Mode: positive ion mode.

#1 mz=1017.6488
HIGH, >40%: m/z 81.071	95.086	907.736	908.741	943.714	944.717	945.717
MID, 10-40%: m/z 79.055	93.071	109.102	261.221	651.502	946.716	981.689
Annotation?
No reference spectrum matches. Formula: undetermined. By mass alone: 109.102 C8H13+, 95.086 C7H11+, 93.071 C7H9+, 81.071 C6H9+, 79.055 C6H7+. Retention 915 s.

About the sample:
Source: Homo sapiens
MS platform: Q-Exactive
Preparation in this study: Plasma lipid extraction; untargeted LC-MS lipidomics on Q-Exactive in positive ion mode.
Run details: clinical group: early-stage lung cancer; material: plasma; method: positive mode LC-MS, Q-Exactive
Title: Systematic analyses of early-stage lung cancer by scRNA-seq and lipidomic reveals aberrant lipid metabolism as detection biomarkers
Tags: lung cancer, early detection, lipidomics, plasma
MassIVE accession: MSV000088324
